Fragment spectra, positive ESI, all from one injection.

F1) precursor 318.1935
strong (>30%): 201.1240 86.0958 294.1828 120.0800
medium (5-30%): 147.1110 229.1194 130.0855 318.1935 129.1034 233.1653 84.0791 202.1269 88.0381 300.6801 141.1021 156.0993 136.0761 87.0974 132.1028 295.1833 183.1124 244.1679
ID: Small ions: 132.1028 C6H14NO2+, 120.0800 C8H10N+, 86.0958 C5H12N+. Possible markers: 120.0800 (phenylalanine immonium), 86.0958 (leucine or isoleucine immonium). Formula: undetermined. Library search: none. Elutes at 3.0 min.

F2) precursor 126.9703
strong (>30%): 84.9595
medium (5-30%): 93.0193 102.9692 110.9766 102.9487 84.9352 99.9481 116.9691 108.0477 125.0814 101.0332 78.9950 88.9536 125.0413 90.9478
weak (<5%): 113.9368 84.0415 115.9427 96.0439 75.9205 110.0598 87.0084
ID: Losses from the precursor: C2H2O to 84.9595. Formula: undetermined. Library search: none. Elutes at 15.0 min.

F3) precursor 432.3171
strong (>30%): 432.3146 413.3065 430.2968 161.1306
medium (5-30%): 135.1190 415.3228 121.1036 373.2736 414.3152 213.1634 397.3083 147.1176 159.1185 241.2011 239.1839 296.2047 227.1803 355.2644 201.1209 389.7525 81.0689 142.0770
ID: Small ions: 147.1176 C11H15+. Formula: undetermined. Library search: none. Elutes at 5.8 min.

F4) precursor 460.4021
strong (>30%): 132.1021 [C6H14NO2+]
medium (5-30%): 165.0947 86.0966 [C5H12N+] 457.4402 445.3672 458.4437
weak (<5%): 458.2936 427.3631 119.0867 282.2763 445.3282 300.2921 427.3370
ID: Best ion formula, uncertain: C26H54NO5+. Elutes at 10.4 min.

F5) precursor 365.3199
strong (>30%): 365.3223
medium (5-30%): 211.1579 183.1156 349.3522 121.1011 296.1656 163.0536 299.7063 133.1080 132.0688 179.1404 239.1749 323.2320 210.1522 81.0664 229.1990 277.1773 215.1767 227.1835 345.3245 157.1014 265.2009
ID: Small ions: 157.1014 C12H13+, 121.1011 C9H13+. Formula: undetermined. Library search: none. Elutes at 12.4 min.

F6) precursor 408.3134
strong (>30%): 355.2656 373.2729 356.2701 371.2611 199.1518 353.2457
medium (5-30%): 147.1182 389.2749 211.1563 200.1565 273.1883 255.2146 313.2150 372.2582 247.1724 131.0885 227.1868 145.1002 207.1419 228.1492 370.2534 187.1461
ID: Best ion formula, uncertain: C24H42NO4+. Elutes at 4.7 min.

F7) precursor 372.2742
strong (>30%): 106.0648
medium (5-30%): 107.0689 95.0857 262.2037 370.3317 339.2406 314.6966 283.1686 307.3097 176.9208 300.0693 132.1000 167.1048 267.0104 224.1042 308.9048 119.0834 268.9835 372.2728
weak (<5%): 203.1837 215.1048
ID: Small ions: 106.0648 C7H8N+, 95.0857 C7H11+. Formula: undetermined. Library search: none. Elutes at 11.9 min.

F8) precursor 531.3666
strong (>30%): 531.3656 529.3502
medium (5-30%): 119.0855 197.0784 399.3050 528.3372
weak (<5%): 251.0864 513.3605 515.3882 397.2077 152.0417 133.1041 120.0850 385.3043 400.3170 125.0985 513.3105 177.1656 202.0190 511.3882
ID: Best ion formula, uncertain: C30H52NaO6+. Elutes at 10.1 min.

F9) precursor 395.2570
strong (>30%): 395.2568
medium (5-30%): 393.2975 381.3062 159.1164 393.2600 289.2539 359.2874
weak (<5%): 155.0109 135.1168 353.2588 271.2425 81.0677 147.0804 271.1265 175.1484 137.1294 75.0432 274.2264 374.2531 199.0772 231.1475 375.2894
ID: Small ions: 159.1164 C12H15+, 135.1168 C10H15+, 75.0432 C3H7O2+. Formula: undetermined. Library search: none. Elutes at 9.5 min.

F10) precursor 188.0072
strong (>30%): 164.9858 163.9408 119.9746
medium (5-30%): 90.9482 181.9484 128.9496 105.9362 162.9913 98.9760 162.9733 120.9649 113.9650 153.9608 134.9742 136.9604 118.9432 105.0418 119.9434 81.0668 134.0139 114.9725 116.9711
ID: Losses from the precursor: C5H8 to 119.9434. Formula: undetermined. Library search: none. Elutes at 15.0 min.

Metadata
Source: Mus musculus
Instrument: maXis
This injection: genotype: Iga knockout; treatment: high-fat diet; antibiotics: none; method: reverse phase C18, ESI positive, maXis Impact HD; strain: C57Bl/6; health: obese no IgA; extract: ethanol-water (9:1); material: feces; time: 11 months
Dataset: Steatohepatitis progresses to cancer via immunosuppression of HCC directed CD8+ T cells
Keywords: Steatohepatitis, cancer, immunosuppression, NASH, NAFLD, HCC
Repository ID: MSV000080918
